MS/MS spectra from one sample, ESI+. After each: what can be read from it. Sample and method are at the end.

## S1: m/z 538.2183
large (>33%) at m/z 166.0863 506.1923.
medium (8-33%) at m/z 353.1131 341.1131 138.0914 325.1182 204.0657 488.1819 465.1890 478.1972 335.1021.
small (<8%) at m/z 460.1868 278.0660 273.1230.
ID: Ion C28H32N3O8+, likely [M+H]+ of C28H31N3O8; structure open. Retention 4.8 min.
Peak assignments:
m/z 138.0914 C8H12NO+
m/z 166.0863 C9H12NO2+
m/z 204.0657 C11H10NO3+
m/z 273.1230 C15H17N2O3+
m/z 278.0660 C13H12NO6+
m/z 325.1182 C18H17N2O4+
m/z 335.1021 C19H15N2O4+
m/z 341.1131 C18H17N2O5+
m/z 353.1131 C19H17N2O5+
m/z 460.1868 C26H26N3O5+
m/z 465.1890 C25H27N3O6+•
m/z 478.1972 C26H28N3O6+
m/z 488.1819 C27H26N3O6+
m/z 506.1923 C27H28N3O7+

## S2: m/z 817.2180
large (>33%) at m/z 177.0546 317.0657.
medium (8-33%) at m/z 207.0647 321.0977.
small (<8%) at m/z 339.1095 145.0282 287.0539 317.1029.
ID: Tentatively COc1cc(C=CC(=O)OCC2OC(OC3C(Oc4c(-c5ccc(O)c(OC)c5)oc5cc(O)cc(O)c5c4=O)OC(CO)C(O)C3O)C(O)C(O)C2O)ccc1O or a related isomer (C38H40O20, [M+H]+). Class: Flavonoids. Retention 4.6 min.
Peak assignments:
m/z 145.0282 C9H5O2+
m/z 177.0546 C10H9O3+
m/z 207.0647 C11H11O4+
m/z 317.0657 C16H13O7+
m/z 321.0977 C16H17O7+
m/z 339.1095 C16H19O8+
Ranked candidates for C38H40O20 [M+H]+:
COc1cc(C=CC(=O)OCC2OC(OC3C(Oc4c(-c5ccc(O)c(OC)c5)oc5cc(O)cc(O)c5c4=O)OC(CO)C(O)C3O)C(O)C(O)C2O)ccc1O, p=17%
COc1cc(C=CC(=O)OCC2OC(Oc3c(-c4ccc(O)c(OC)c4)oc4cc(O)cc(O)c4c3=O)C(OC3OC(CO)C(O)C(O)C3O)C(O)C2O)ccc1O (in silico), p=3%
COc1cc(C=CC(=O)OCC2OC(Oc3c(-c4ccc(O)c(OC)c4)oc4cc(OC5OC(CO)C(O)C(O)C5O)cc(O)c4c3=O)C(O)C(O)C2O)ccc1O (in silico), p=3%
not listed, p=77%

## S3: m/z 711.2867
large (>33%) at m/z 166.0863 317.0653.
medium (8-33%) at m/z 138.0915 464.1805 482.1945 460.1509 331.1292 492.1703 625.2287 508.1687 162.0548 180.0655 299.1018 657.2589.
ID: Ion formula probably C35H43N4O12+. Another ion of the same compound would help confirm this. Retention 4.8 min.
Peak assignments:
m/z 138.0915 C8H12NO+
m/z 162.0548 C9H8NO2+
m/z 166.0863 C9H12NO2+
m/z 180.0655 C9H10NO3+
m/z 299.1018 C13H17NO7+•
m/z 331.1292 C17H19N2O5+
m/z 460.1509 C25H22N3O6+
m/z 482.1945 C25H28N3O7+
m/z 492.1703 C18H28N4O12+•
m/z 508.1687 C23H28N2O11+•
m/z 657.2589 C35H37N4O9+

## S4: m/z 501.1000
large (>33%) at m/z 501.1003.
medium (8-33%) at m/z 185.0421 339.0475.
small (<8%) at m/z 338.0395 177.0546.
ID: Tentatively Isorhamnetin-3-O-glucoside, COc1cc(-c2oc3cc(O)cc(O)c3c(=O)c2OC2OC(CO)C(O)C(O)C2O)ccc1O or a related isomer (C22H22O12, [M+Na]+). Retention 4.8 min.
Peak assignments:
m/z 177.0546 C10H9O3+
m/z 185.0421 C6H10NaO5+
m/z 338.0395 C16H11NaO7+•
m/z 339.0475 C16H12NaO7+
m/z 501.1003 precursor
Ranked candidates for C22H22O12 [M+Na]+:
Isorhamnetin-3-O-glucoside, COc1cc(-c2oc3cc(O)cc(O)c3c(=O)c2OC2OC(CO)C(O)C(O)C2O)ccc1O, p=65%
Rhamnetin 3-galactoside, COc1cc(O)c2c(=O)c(OC3OC(CO)C(O)C(O)C3O)c(-c3ccc(O)c(O)c3)oc2c1, p=20%
not listed, p=15%

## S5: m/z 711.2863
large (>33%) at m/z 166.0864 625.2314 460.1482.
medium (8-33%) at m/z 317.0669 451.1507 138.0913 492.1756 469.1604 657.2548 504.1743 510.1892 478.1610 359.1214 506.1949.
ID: Ion formula probably C35H43N4O12+. Another ion of the same compound would help confirm this. Retention 4.7 min.
Peak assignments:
m/z 138.0913 C8H12NO+
m/z 166.0864 C9H12NO2+
m/z 359.1214 C13H19N4O8+
m/z 451.1507 C24H23N2O7+
m/z 460.1482 C19H26NO12+
m/z 469.1604 C24H25N2O8+
m/z 478.1610 C25H24N3O7+
m/z 504.1743 C24H28N2O10+•
m/z 510.1892 C26H28N3O8+

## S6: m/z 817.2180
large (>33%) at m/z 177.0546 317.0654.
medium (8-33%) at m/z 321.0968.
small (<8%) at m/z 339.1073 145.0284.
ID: Tentatively COc1cc(C=CC(=O)OCC2OC(OC3C(Oc4c(-c5ccc(O)c(OC)c5)oc5cc(O)cc(O)c5c4=O)OC(CO)C(O)C3O)C(O)C(O)C2O)ccc1O or a related isomer (C38H40O20, [M+H]+). Class: Flavonoids. Retention 4.7 min.
Peak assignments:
m/z 145.0284 C9H5O2+
m/z 177.0546 C10H9O3+
m/z 317.0654 C16H13O7+
m/z 321.0968 C16H17O7+
m/z 339.1073 C16H19O8+
Ranked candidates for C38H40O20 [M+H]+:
COc1cc(C=CC(=O)OCC2OC(OC3C(Oc4c(-c5ccc(O)c(OC)c5)oc5cc(O)cc(O)c5c4=O)OC(CO)C(O)C3O)C(O)C(O)C2O)ccc1O, p=17%
COc1cc(C=CC(=O)OCC2OC(Oc3c(-c4ccc(O)c(OC)c4)oc4cc(O)cc(O)c4c3=O)C(OC3OC(CO)C(O)C(O)C3O)C(O)C2O)ccc1O (in silico), p=3%
COc1cc(C=CC(=O)OCC2OC(Oc3c(-c4ccc(O)c(OC)c4)oc4cc(OC5OC(CO)C(O)C(O)C5O)cc(O)c4c3=O)C(O)C(O)C2O)ccc1O (in silico), p=3%
not listed, p=77%

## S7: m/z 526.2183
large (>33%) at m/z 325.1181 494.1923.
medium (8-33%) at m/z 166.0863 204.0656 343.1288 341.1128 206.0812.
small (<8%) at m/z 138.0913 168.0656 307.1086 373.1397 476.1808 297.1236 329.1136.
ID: Ion C27H32N3O8+, likely [M+H]+ of C27H31N3O8; structure open. Class: Tetrapyrroles and derivatives. Retention 4.8 min.
Peak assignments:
m/z 138.0913 C8H12NO+
m/z 166.0863 C9H12NO2+
m/z 168.0656 C8H10NO3+
m/z 204.0656 C11H10NO3+
m/z 206.0812 C11H12NO3+
m/z 297.1236 C17H17N2O3+
m/z 307.1086 C18H15N2O3+
m/z 325.1181 C18H17N2O4+
m/z 329.1136 C17H17N2O5+
m/z 341.1128 C18H17N2O5+
m/z 343.1288 C18H19N2O5+
m/z 373.1397 C19H21N2O6+
m/z 476.1808 C26H26N3O6+
m/z 494.1923 C26H28N3O7+

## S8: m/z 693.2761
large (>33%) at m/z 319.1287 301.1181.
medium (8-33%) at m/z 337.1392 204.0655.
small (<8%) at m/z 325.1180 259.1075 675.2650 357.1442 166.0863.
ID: Ion C35H41N4O11+, likely [M+H]+ of C35H40N4O11; structure open. Class: Tetrapyrroles and derivatives. Retention 4.8 min.
Peak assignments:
m/z 204.0655 C11H10NO3+
m/z 301.1181 C16H17N2O4+
m/z 319.1287 C16H19N2O5+
m/z 325.1180 C18H17N2O4+
m/z 337.1392 C16H21N2O6+
Ranked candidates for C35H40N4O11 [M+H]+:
COC(=O)C1C(=O)c2c([nH]c(Cc3[nH]c(C=O)c(C)c3CCO)c2C)C1c1[nH]c(C=C2NC(=O)C(C(O)CO)=C2CO)c(C)c1CCC(=O)O (in silico), p=11%
not listed, p=89%

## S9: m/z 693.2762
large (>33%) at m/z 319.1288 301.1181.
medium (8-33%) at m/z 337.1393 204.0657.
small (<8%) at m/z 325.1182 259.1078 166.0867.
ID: Ion formula probably C35H41N4O11+. Class: Tetrapyrroles and derivatives. Retention 4.7 min.
Peak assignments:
m/z 204.0657 C11H10NO3+
m/z 301.1181 C16H17N2O4+
m/z 319.1288 C16H19N2O5+
m/z 325.1182 C18H17N2O4+
m/z 337.1393 C16H21N2O6+

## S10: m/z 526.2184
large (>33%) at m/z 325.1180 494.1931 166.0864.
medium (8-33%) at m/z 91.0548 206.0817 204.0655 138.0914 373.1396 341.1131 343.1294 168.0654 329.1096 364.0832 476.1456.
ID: Ion C27H32N3O8+, likely [M+H]+ of C27H31N3O8; structure open. Class: Tetrapyrroles and derivatives. Retention 4.8 min.
Peak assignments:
m/z 91.0548 C7H7+
m/z 138.0914 C8H12NO+
m/z 166.0864 C9H12NO2+
m/z 168.0654 C8H10NO3+
m/z 204.0655 C11H10NO3+
m/z 206.0817 C11H12NO3+
m/z 325.1180 C18H17N2O4+
m/z 341.1131 C18H17N2O5+
m/z 343.1294 C18H19N2O5+
m/z 364.0832 C20H14NO6+
m/z 373.1396 C19H21N2O6+
m/z 494.1931 C26H28N3O7+

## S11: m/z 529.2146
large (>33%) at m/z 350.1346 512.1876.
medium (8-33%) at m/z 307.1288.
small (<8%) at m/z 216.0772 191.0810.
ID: Ion C22H33N4O11+, likely [M+NH4]+ of C22H29N3O11; structure open. Retention 4.4 min.
Peak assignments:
m/z 216.0772 C11H10N3O2+
m/z 307.1288 C15H19N2O5+
m/z 350.1346 C16H20N3O6+
m/z 512.1876 C22H30N3O11+

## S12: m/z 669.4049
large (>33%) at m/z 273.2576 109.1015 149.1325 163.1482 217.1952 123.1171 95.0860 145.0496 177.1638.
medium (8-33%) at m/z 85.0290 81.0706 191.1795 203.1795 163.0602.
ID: Ion formula probably C32H61O14+. Retention 4.7 min.
Peak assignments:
m/z 81.0706 C6H9+
m/z 85.0290 C4H5O2+
m/z 95.0860 C7H11+
m/z 109.1015 C8H13+
m/z 145.0496 C6H9O4+
m/z 149.1325 C11H17+
m/z 163.0602 C6H11O5+
m/z 163.1482 C12H19+
m/z 177.1638 C13H21+
m/z 191.1795 C14H23+
m/z 203.1795 C15H23+
m/z 217.1952 C16H25+
m/z 273.2576 C20H33+

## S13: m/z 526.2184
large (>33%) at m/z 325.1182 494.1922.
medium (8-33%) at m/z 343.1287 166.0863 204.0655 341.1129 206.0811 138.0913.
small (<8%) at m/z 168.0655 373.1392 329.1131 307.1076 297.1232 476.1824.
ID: Ion C27H32N3O8+, likely [M+H]+ of C27H31N3O8; structure open. Retention 4.8 min.
Peak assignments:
m/z 138.0913 C8H12NO+
m/z 166.0863 C9H12NO2+
m/z 168.0655 C8H10NO3+
m/z 204.0655 C11H10NO3+
m/z 206.0811 C11H12NO3+
m/z 297.1232 C17H17N2O3+
m/z 307.1076 C18H15N2O3+
m/z 325.1182 C18H17N2O4+
m/z 329.1131 C17H17N2O5+
m/z 341.1129 C18H17N2O5+
m/z 343.1287 C18H19N2O5+
m/z 373.1392 C19H21N2O6+
m/z 476.1824 C26H26N3O6+
m/z 494.1922 C26H28N3O7+

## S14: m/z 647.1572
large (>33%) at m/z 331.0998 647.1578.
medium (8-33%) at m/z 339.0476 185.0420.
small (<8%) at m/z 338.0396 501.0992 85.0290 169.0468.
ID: Likely isorhamnetin-3-O-rutinoside, COc1cc(-c2oc3cc(O)cc(O)c3c(=O)c2OC2OC(COC3OC(C)C(O)C(O)C3O)C(O)C(O)C2O)ccc1O or a close isomer (C28H32O16, [M+Na]+). Retention 4.5 min.
Peak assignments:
m/z 185.0420 C6H10NaO5+
m/z 331.0998 C12H20NaO9+
m/z 339.0476 C16H12NaO7+
m/z 501.0992 C22H22NaO12+
m/z 647.1578 precursor

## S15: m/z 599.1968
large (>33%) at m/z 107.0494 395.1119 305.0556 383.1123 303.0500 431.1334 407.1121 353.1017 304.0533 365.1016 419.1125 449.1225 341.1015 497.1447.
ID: [M+H]+ of C27H34O15; best candidate, uncertain: Phloretin + C-Hex, C-Hex, O=C(CCc1ccc(O)cc1)c1c(O)c(C2OC(CO)C(O)C(O)C2O)c(O)c(C2OC(CO)C(O)C(O)C2O)c1O. Retention 4.4 min.

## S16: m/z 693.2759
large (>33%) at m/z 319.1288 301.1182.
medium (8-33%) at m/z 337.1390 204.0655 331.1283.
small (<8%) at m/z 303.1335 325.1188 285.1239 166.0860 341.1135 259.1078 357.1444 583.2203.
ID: Ion formula probably C35H41N4O11+. Class: Tetrapyrroles and derivatives. Retention 4.7 min.
Peak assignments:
m/z 166.0860 C9H12NO2+
m/z 204.0655 C11H10NO3+
m/z 285.1239 C16H17N2O3+
m/z 301.1182 C16H17N2O4+
m/z 303.1335 C16H19N2O4+
m/z 319.1288 C16H19N2O5+
m/z 325.1188 C18H17N2O4+
m/z 331.1283 C17H19N2O5+
m/z 337.1390 C16H21N2O6+

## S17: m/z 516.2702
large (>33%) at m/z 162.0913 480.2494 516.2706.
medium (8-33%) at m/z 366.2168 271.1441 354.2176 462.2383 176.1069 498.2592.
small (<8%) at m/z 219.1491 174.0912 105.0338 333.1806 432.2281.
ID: Ion C27H38N3O7+, likely [M+H]+ of C27H37N3O7; structure open. Class: Benzene and substituted derivatives. Retention 4.5 min.
Peak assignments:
m/z 105.0338 C7H5O+
m/z 162.0913 C10H12NO+
m/z 174.0912 C11H12NO+
m/z 176.1069 C11H14NO+
m/z 219.1491 C13H19N2O+
m/z 271.1441 C16H19N2O2+
m/z 333.1806 C18H25N2O4+
m/z 354.2176 C21H28N3O2+
m/z 366.2168 C22H28N3O2+
m/z 462.2383 C27H32N3O4+
m/z 480.2494 C27H34N3O5+
m/z 498.2592 C27H36N3O6+
m/z 516.2706 precursor

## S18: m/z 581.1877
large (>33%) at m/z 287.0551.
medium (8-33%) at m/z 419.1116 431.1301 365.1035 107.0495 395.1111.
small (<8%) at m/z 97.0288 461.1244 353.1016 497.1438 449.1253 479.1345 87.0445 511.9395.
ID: Ion C27H33O14+, likely [M+H]+ of C27H32O14; structure open. This scan alone may not settle the call. Retention 4.4 min.
Peak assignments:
m/z 87.0445 C4H7O2+
m/z 97.0288 C5H5O2+
m/z 107.0495 C7H7O+
m/z 287.0551 C15H11O6+
m/z 353.1016 C20H17O6+
m/z 419.1116 C24H19O7+
m/z 449.1253 C25H21O8+
m/z 461.1244 C26H21O8+
m/z 479.1345 C26H23O9+
m/z 497.1438 C26H25O10+

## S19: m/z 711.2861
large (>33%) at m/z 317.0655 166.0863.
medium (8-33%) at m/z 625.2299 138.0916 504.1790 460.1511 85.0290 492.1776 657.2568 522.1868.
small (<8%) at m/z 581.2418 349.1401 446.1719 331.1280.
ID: Ion formula probably C35H43N4O12+. Another ion of the same compound would help confirm this. Retention 4.7 min.
Peak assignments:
m/z 85.0290 C4H5O2+
m/z 138.0916 C8H12NO+
m/z 166.0863 C9H12NO2+
m/z 317.0655 C16H13O7+
m/z 349.1401 C17H21N2O6+
m/z 446.1719 C25H24N3O5+
m/z 460.1511 C25H22N3O6+
m/z 492.1776 C26H26N3O7+
m/z 504.1790 C27H26N3O7+
m/z 522.1868 C27H28N3O8+
m/z 657.2568 C35H37N4O9+

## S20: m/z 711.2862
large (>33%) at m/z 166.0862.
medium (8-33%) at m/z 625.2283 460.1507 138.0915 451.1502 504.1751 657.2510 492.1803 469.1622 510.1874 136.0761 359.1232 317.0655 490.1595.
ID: Ion formula probably C35H43N4O12+. Another ion of the same compound would help confirm this. Retention 4.8 min.
Peak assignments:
m/z 136.0761 C8H10NO+
m/z 138.0915 C8H12NO+
m/z 166.0862 C9H12NO2+
m/z 317.0655 C16H13O7+
m/z 359.1232 C18H19N2O6+
m/z 451.1502 C24H23N2O7+
m/z 460.1507 C25H22N3O6+
m/z 469.1622 C24H25N2O8+
m/z 490.1595 C23H26N2O10+•
m/z 504.1751 C24H28N2O10+•
m/z 510.1874 C26H28N3O8+

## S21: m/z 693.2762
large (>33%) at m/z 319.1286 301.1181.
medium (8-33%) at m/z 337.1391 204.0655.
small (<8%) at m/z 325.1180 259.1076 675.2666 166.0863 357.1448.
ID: Ion C35H41N4O11+, likely [M+H]+ of C35H40N4O11; structure open. Class: Tetrapyrroles and derivatives. Retention 4.8 min.
Peak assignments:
m/z 204.0655 C11H10NO3+
m/z 301.1181 C16H17N2O4+
m/z 319.1286 C16H19N2O5+
m/z 325.1180 C18H17N2O4+
m/z 337.1391 C16H21N2O6+
Ranked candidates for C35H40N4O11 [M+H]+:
COC(=O)C1C(=O)c2c([nH]c(Cc3[nH]c(C=O)c(C)c3CCO)c2C)C1c1[nH]c(C=C2NC(=O)C(C(O)CO)=C2CO)c(C)c1CCC(=O)O (in silico), p=11%
not listed, p=89%

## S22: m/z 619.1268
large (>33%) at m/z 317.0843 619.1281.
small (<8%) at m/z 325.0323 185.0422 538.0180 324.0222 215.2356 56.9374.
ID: Tentatively Quercetin 3-sambubioside, O=c1c(OC2OC(CO)C(O)C(O)C2OC2OCC(O)C(O)C2O)c(-c2ccc(O)c(O)c2)oc2cc(O)cc(O)c12 or a related isomer (C26H28O16, [M+Na]+). Class: Flavonoids. Retention 4.3 min.
Peak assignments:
m/z 185.0422 C6H10NaO5+
m/z 317.0843 C11H18NaO9+
m/z 325.0323 C15H10NaO7+
m/z 619.1281 precursor
Ranked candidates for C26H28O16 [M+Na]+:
Quercetin 3-sambubioside, O=c1c(OC2OC(CO)C(O)C(O)C2OC2OCC(O)C(O)C2O)c(-c2ccc(O)c(O)c2)oc2cc(O)cc(O)c12, p=29%
Quercetin-3-O-vicianoside, O=c1c(OC2OC(COC3OCC(O)C(O)C3O)C(O)C(O)C2O)c(-c2ccc(O)c(O)c2)oc2cc(O)cc(O)c12, p=5%
not listed, p=66%

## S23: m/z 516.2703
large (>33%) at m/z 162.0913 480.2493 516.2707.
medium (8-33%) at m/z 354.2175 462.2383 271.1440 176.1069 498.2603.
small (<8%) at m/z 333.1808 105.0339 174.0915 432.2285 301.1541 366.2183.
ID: Ion C27H38N3O7+, likely [M+H]+ of C27H37N3O7; structure open. Class: Benzene and substituted derivatives. Retention 4.5 min.
Peak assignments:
m/z 105.0339 C7H5O+
m/z 162.0913 C10H12NO+
m/z 174.0915 C11H12NO+
m/z 176.1069 C11H14NO+
m/z 271.1440 C16H19N2O2+
m/z 333.1808 C18H25N2O4+
m/z 354.2175 C21H28N3O2+
m/z 462.2383 C27H32N3O4+
m/z 480.2493 C27H34N3O5+
m/z 498.2603 C27H36N3O6+
m/z 516.2707 precursor

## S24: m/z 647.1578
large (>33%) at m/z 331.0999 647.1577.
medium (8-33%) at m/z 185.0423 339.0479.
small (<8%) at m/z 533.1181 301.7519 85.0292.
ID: Likely isorhamnetin-3-O-rutinoside, COc1cc(-c2oc3cc(O)cc(O)c3c(=O)c2OC2OC(COC3OC(C)C(O)C(O)C3O)C(O)C(O)C2O)ccc1O or a close isomer (C28H32O16, [M+Na]+). Class: Flavonoids. Retention 4.5 min.
Peak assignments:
m/z 185.0423 C6H10NaO5+
m/z 331.0999 C12H20NaO9+
m/z 339.0479 C16H12NaO7+
m/z 647.1577 precursor

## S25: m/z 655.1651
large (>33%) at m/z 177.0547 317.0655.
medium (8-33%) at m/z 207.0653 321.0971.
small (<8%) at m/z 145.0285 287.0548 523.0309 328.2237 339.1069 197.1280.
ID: Tentatively isorhamnetin 3-O-(6"-O-feruloyl)-glucoside, COc1cc(C=CC(=O)OCC2OC(Oc3c(-c4ccc(O)c(OC)c4)oc4cc(O)cc(O)c4c3=O)C(O)C(O)C2O)ccc1O or a related isomer (C32H30O15, [M+H]+). Retention 4.6 min.
Peak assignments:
m/z 145.0285 C9H5O2+
m/z 177.0547 C10H9O3+
m/z 207.0653 C11H11O4+
m/z 287.0548 C15H11O6+
m/z 317.0655 C16H13O7+
m/z 321.0971 C16H17O7+
Ranked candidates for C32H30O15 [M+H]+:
isorhamnetin 3-O-(6"-O-feruloyl)-glucoside, COc1cc(C=CC(=O)OCC2OC(Oc3c(-c4ccc(O)c(OC)c4)oc4cc(O)cc(O)c4c3=O)C(O)C(O)C2O)ccc1O, p=39%
COc1cc(O)c2c(=O)c(OC3OC(COC(=O)C=Cc4ccc(O)c(OC)c4)C(O)C(O)C3O)c(-c3ccc(O)c(O)c3)oc2c1 (in silico), p=4%
not listed, p=57%

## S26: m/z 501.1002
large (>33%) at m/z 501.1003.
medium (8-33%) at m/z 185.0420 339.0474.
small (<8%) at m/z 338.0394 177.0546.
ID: Tentatively Isorhamnetin-3-O-glucoside, COc1cc(-c2oc3cc(O)cc(O)c3c(=O)c2OC2OC(CO)C(O)C(O)C2O)ccc1O or a related isomer (C22H22O12, [M+Na]+). Class: Flavonoids. Retention 4.8 min.
Peak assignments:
m/z 185.0420 C6H10NaO5+
m/z 338.0394 C16H11NaO7+•
m/z 339.0474 C16H12NaO7+
m/z 501.1003 precursor
Ranked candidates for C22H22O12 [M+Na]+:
Isorhamnetin-3-O-glucoside, COc1cc(-c2oc3cc(O)cc(O)c3c(=O)c2OC2OC(CO)C(O)C(O)C2O)ccc1O, p=65%
Rhamnetin 3-galactoside, COc1cc(O)c2c(=O)c(OC3OC(CO)C(O)C(O)C3O)c(-c3ccc(O)c(O)c3)oc2c1, p=20%
not listed, p=15%

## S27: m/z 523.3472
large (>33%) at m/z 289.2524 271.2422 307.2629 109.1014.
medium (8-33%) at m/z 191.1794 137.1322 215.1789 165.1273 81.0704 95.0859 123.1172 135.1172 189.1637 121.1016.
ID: Small ions: 137.1322 C10H17+, 135.1172 C10H15+, 121.1016 C9H13+, 109.1014 C8H13+, 95.0859 C7H11+, 81.0704 C6H9+. Formula: undetermined. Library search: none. Retention 4.3 min.

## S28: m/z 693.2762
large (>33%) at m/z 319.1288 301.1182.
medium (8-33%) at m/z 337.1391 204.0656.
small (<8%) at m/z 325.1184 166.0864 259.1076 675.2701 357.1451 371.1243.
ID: Ion C35H41N4O11+, likely [M+H]+ of C35H40N4O11; structure open. Class: Tetrapyrroles and derivatives. Retention 4.8 min.
Peak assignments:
m/z 204.0656 C11H10NO3+
m/z 301.1182 C16H17N2O4+
m/z 319.1288 C16H19N2O5+
m/z 325.1184 C18H17N2O4+
m/z 337.1391 C16H21N2O6+
Ranked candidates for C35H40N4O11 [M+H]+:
COC(=O)C1C(=O)c2c([nH]c(Cc3[nH]c(C=O)c(C)c3CCO)c2C)C1c1[nH]c(C=C2NC(=O)C(C(O)CO)=C2CO)c(C)c1CCC(=O)O (in silico), p=11%
not listed, p=89%

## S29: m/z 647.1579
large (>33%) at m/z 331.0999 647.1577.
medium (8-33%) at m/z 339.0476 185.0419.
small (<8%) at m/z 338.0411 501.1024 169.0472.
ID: Likely isorhamnetin-3-O-rutinoside, COc1cc(-c2oc3cc(O)cc(O)c3c(=O)c2OC2OC(COC3OC(C)C(O)C(O)C3O)C(O)C(O)C2O)ccc1O or a close isomer (C28H32O16, [M+Na]+). Class: Flavonoids. Retention 4.5 min.
Peak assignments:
m/z 185.0419 C6H10NaO5+
m/z 331.0999 C12H20NaO9+
m/z 339.0476 C16H12NaO7+
m/z 501.1024 C22H22NaO12+
m/z 647.1577 precursor

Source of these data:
Species: Astragalus canadensis
Instrument: Orbitrap Fusion
Sample: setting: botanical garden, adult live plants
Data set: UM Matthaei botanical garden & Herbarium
Keywords: Plant peptides
Accession: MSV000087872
